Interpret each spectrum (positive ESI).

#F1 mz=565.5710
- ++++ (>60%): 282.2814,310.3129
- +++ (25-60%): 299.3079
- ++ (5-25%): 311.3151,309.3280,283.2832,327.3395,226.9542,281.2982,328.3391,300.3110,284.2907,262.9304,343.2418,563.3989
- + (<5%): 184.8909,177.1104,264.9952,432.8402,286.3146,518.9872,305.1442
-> Tentatively N-[2-(hexadecanoylamino)ethyl]octadecanamide, CCCCCCCCCCCCCCCCCC(=O)NCCNC(=O)CCCCCCCCCCCCCCC or a related isomer (C36H72N2O2, [M+H]+). This scan alone may not settle the call. It comes off at 570 s.
Peak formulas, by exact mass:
- 327.3395 C20H43N2O+
- 310.3129 C20H40NO+
- 309.3280 C20H41N2+
- 299.3079 C18H39N2O+
- 282.2814 C18H36NO+
- 281.2982 C18H37N2+
Chance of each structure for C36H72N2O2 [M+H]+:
- 0.69 N-[2-(hexadecanoylamino)ethyl]octadecanamide, CCCCCCCCCCCCCCCCCC(=O)NCCNC(=O)CCCCCCCCCCCCCCC
- 0.31 other

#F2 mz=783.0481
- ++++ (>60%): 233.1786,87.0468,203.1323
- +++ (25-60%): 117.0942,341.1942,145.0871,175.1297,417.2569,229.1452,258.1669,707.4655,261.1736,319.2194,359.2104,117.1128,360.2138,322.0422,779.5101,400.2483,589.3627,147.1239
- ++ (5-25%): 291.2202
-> Low-mass fragments fit 147.1239 C5H15N4O+, 117.1128 C4H13N4+. It comes off at 594 s.

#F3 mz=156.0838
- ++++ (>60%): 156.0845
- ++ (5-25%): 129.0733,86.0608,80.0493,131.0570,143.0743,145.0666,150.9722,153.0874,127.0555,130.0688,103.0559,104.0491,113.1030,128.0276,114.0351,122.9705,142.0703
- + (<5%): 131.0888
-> Precursor loses HCN to 129.0733. It comes off at 722 s.

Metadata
Mass spectrometer: maXis
Study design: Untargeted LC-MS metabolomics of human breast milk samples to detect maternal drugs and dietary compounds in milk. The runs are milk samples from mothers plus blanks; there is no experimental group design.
Run type: blank
Method: RPLC positive mode, maXis impact HD
Data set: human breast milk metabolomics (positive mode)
Keywords: breast milk, prenatal, drugs
